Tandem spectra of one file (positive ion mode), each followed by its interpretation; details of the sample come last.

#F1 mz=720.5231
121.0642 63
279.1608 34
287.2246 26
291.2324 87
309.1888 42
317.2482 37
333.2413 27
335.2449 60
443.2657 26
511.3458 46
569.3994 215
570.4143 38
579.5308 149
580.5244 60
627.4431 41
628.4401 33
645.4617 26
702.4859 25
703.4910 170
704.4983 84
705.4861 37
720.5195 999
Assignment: Neutral losses: NH3 to 703.4910. Ranked ion formulas (unconfirmed): C38H75NO9P+ 0.09. Retention 1695 s.

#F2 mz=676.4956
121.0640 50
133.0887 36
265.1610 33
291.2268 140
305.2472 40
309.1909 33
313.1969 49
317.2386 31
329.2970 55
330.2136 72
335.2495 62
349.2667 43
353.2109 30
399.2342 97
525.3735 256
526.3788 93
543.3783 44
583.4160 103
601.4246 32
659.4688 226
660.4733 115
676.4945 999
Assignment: Ion formula probably C36H70NO10+. Estimated probability 0.73. Retention 1709 s.
Peaks:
676.4945 = precursor
659.4688 = C36H67O10+ (NH3 lost)
601.4246 = C33H61O9+ (C3H9NO lost)
583.4160 = C33H59O8+ (C3H11NO2 lost)
353.2109 = C23H29O3+
309.1909 = C14H29O7+
305.2472 = C20H33O2+
265.1610 = C12H25O6+
121.0640 = C8H9O+

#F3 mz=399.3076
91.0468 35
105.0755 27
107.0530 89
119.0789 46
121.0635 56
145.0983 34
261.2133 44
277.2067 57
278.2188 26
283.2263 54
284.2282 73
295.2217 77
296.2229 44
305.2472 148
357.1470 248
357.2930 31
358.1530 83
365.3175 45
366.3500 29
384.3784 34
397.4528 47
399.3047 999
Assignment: Neutral losses: H2S to 365.3175, C2H2O to 357.2930. Retention 1729 s.

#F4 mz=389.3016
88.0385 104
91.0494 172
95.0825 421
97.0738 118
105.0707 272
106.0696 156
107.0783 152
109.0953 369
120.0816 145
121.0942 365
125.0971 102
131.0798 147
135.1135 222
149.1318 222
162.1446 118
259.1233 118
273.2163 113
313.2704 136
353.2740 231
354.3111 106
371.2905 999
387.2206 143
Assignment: Neutral losses: H2O to 371.2905. By mass alone: 125.0971 C8H13O+, 88.0385 C3H6NO2+. Retention 1735 s.

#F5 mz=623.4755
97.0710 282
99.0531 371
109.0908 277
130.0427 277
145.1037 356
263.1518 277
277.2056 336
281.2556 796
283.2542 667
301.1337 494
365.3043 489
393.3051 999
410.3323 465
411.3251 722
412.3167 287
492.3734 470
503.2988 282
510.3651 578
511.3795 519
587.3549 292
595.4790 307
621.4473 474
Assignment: Neutral losses: CO to 595.4790. Retention 1739 s.

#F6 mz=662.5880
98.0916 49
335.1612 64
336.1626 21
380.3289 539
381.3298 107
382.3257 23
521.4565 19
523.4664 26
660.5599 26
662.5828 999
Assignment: Ion formula probably C45H76NO2+. Estimated probability 0.57. Retention 1739 s.
Peaks:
662.5828 = precursor
380.3289 = C27H42N+

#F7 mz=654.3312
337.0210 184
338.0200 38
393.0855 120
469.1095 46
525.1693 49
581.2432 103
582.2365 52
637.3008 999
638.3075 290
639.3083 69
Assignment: Neutral losses: NH3 to 637.3008. Ranked ion formulas (unconfirmed): C42H44N3O4+ 0.12. Retention 1749 s.

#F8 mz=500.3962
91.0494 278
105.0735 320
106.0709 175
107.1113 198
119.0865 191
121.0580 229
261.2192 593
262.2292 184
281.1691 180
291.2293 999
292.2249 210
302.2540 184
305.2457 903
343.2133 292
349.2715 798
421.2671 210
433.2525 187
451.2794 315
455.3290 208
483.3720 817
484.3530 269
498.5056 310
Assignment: Not annotated. Retention 1752 s.

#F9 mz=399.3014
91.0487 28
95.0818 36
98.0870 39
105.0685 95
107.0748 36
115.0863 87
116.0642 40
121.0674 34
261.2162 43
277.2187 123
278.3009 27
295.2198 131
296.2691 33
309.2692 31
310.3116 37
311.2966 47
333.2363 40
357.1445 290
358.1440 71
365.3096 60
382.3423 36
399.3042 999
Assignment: Neutral losses: H2S to 365.3096. By mass alone: 115.0863 C5H11N2O+. Retention 1753 s.

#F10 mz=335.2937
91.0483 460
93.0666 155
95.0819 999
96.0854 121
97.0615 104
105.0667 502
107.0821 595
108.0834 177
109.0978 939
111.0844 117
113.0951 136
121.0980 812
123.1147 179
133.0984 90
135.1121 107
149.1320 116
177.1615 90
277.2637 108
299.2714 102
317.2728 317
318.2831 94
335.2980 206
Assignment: Ion formula probably C22H39O2+. Some main peaks are unassigned, so the spectrum may be mixed. Retention 1760 s.

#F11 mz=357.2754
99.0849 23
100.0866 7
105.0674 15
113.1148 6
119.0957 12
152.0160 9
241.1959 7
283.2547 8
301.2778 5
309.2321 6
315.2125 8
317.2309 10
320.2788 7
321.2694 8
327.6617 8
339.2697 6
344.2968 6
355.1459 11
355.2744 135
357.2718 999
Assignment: Ion formula probably C22H38NaO2+. This ion alone may not settle the call. Retention 1761 s.

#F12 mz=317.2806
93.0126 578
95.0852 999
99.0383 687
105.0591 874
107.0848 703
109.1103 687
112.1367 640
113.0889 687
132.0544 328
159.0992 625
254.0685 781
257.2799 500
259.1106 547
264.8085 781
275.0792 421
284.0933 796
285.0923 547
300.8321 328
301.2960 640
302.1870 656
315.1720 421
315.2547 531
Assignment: Ion formula probably C22H37O+. This ion alone may not settle the call. Retention 1761 s.

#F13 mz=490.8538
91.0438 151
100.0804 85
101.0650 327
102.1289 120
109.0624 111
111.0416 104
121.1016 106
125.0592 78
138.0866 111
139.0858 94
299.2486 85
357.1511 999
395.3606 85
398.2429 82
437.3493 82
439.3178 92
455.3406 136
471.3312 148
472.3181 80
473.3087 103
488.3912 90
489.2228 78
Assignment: By mass alone: 121.1016 C9H13+, 102.1289 C6H16N+. Retention 1765 s.

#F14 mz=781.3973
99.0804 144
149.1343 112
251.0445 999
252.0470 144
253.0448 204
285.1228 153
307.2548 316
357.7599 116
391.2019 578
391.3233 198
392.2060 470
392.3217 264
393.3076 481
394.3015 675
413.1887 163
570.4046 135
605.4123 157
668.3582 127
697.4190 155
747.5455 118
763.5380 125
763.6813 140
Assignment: Ion formula probably C44H63O8P2+. This ion alone may not settle the call. Estimated probability 0.56. Retention 1780 s.
Peaks:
393.3076 = C21H46O4P+
99.0804 = C6H11O+

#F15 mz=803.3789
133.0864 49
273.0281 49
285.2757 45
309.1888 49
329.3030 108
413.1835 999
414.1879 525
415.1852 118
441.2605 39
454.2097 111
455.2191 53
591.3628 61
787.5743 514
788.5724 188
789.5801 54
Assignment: Ion formula probably C44H62NaO8P2+. This ion alone may not settle the call. Estimated probability 0.66. Retention 1789 s.
Peaks:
329.3030 = C20H41O3+
285.2757 = C18H37O2+

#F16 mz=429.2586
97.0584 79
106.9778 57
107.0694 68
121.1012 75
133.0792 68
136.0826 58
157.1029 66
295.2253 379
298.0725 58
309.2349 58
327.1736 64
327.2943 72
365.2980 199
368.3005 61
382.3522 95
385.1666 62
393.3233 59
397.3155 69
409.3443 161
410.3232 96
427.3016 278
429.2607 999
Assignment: By mass alone: 121.1012 C9H13+, 107.0694 C4H11O3+. Retention 1792 s.

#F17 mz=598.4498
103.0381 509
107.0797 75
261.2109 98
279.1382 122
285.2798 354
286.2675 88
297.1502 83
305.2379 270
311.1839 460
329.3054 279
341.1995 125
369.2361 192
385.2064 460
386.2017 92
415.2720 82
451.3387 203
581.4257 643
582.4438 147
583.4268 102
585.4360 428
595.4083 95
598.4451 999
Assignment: By mass alone: 107.0797 C3H11N2O2+, 103.0381 C4H7O3+. Retention 1794 s.

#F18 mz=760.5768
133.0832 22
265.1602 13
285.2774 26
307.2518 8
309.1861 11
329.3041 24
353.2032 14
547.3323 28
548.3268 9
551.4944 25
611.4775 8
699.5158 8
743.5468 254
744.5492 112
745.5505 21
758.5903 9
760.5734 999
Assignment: Ion formula probably C38H82NO13+. Estimated probability 0.84. Retention 1797 s.
Peaks:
760.5734 = precursor
743.5468 = C38H79O13+ (NH3 lost)
551.4944 = C35H67O4+
547.3323 = C24H51O13+
329.3041 = C20H41O3+
285.2774 = C18H37O2+

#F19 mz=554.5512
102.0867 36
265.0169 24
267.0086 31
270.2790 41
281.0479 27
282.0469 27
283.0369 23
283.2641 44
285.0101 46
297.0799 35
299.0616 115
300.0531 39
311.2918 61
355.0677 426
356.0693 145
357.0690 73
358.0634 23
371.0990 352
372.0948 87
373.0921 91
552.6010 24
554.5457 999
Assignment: Composition C35H72NO3+; not identified further. Some main peaks are unassigned, so the spectrum may be mixed. Retention 1812 s.

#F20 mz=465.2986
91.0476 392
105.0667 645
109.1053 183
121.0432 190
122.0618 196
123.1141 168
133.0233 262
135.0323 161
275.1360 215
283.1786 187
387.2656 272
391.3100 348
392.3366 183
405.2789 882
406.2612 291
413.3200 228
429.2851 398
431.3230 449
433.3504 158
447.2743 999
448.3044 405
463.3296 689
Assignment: Neutral losses: C2H4O2 to 405.2789. Retention 1813 s.

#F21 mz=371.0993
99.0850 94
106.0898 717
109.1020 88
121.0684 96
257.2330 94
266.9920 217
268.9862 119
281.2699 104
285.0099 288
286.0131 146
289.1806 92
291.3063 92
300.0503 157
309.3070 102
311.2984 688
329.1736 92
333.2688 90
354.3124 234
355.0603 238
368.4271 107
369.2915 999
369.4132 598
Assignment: Likely siloxane background ion. A better scan would help confirm this. Estimated probability 0.87. Retention 1815 s.

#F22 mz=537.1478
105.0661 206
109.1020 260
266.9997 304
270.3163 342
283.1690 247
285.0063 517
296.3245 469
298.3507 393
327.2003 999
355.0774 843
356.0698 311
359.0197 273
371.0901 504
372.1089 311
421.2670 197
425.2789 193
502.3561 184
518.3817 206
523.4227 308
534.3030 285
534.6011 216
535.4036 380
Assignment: Likely siloxane background ion. A better scan would help confirm this. Estimated probability 0.91. Retention 1816 s.

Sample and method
Source: Bacteria (unidentified marine isolate)
Instrument: micrOTOF-Q II
Preparation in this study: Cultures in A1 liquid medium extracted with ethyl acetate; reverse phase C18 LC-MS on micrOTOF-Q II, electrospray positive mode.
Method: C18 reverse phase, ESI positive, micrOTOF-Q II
Medium: A1 liquid medium
Material: bacterial culture extract
Extract: ethyl acetate
Insecticidal activity class: C
Data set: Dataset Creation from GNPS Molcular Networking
Tags: Marine, Bacteria
Accession: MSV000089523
